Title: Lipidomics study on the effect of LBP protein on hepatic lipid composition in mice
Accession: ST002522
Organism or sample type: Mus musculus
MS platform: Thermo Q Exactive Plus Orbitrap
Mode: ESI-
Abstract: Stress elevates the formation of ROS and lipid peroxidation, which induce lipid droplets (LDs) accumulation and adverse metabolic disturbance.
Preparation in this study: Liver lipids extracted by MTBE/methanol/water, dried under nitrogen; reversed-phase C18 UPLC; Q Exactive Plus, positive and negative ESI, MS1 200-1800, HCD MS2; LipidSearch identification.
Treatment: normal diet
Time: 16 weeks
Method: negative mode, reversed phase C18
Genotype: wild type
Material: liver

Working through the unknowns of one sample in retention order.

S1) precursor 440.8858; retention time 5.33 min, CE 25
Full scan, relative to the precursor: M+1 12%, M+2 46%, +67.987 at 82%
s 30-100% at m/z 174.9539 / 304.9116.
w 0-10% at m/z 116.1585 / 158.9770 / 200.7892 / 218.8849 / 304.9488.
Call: Likely inorganic or metal-containing ion. A better scan would help confirm this.

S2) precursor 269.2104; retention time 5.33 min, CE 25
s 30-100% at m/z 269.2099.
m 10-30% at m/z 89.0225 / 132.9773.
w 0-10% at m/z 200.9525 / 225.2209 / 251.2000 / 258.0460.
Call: The ion is C16H29O3-. A better scan would help confirm this.

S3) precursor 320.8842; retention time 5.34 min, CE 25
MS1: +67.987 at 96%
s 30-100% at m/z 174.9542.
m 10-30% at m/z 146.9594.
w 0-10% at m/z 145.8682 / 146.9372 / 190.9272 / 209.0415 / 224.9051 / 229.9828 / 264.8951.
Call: Likely inorganic or metal-containing ion.

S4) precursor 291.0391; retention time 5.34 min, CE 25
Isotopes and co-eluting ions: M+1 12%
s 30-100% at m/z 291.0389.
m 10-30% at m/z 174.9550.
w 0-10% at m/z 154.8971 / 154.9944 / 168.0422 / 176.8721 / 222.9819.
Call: Likely inorganic or metal-containing ion.

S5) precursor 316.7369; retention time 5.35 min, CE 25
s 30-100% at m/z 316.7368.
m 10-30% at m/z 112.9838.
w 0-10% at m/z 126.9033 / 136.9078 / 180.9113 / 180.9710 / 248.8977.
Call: Likely inorganic or metal-containing ion.

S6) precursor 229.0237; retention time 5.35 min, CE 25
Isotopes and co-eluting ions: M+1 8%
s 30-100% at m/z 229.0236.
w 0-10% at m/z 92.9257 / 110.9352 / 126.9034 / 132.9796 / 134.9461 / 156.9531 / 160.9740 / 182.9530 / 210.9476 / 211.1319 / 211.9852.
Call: Likely inorganic or metal-containing ion.

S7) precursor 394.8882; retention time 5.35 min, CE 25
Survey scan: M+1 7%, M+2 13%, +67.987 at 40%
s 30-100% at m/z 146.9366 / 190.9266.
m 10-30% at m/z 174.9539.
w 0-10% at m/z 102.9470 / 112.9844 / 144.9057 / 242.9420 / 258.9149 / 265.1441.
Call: Likely inorganic or metal-containing ion.

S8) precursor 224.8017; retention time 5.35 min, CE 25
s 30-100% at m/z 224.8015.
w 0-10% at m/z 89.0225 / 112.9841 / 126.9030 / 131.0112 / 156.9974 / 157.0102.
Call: Likely inorganic or metal-containing ion. A better scan would help confirm this.

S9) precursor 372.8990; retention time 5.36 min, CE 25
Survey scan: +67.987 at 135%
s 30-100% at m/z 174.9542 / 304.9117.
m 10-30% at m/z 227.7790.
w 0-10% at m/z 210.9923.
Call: Likely inorganic or metal-containing ion. A better scan would help confirm this.

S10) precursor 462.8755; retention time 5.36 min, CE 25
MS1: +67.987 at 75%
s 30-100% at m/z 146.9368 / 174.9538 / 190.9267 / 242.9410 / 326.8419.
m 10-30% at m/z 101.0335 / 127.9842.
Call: Likely inorganic or metal-containing ion.

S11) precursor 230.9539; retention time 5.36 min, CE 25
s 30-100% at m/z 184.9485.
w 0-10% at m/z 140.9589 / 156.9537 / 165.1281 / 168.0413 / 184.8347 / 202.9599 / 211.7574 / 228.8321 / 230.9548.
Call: Likely inorganic or metal-containing ion.

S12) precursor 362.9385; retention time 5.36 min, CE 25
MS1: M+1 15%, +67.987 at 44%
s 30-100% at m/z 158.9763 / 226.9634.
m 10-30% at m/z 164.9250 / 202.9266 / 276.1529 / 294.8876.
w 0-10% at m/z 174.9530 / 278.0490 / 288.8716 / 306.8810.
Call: Likely inorganic or metal-containing ion.

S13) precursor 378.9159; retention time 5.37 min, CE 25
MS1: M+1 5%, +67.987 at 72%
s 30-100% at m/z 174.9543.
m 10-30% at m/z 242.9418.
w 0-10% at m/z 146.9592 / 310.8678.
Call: Likely inorganic or metal-containing ion.

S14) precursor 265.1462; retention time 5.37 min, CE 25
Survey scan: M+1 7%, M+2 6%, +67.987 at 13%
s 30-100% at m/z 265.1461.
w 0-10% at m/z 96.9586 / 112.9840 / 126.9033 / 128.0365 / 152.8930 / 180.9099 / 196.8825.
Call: Likely inorganic or metal-containing ion.

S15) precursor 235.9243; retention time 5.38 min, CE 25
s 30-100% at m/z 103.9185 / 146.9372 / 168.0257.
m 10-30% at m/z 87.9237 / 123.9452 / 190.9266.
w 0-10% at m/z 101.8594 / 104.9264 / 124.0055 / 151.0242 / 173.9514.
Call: Likely inorganic or metal-containing ion.

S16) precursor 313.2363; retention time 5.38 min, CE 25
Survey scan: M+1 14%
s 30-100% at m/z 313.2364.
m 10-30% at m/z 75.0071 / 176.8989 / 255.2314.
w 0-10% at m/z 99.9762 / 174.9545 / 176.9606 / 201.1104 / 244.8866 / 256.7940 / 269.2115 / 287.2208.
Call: Ion formula probably C18H33O4-.

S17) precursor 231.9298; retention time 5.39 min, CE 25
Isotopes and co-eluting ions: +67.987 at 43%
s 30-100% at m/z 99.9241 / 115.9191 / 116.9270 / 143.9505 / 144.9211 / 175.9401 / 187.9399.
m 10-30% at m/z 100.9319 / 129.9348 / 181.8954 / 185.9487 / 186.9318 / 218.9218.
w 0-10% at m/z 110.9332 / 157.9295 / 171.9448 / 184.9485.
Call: Likely inorganic or metal-containing ion.

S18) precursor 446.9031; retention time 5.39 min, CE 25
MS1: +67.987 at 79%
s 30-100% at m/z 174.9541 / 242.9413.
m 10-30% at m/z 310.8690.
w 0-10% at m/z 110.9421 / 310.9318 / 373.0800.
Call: Likely inorganic or metal-containing ion.

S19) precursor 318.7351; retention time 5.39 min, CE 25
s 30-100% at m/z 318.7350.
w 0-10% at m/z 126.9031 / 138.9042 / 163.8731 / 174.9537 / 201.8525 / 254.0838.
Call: Likely inorganic or metal-containing ion. A better scan would help confirm this.
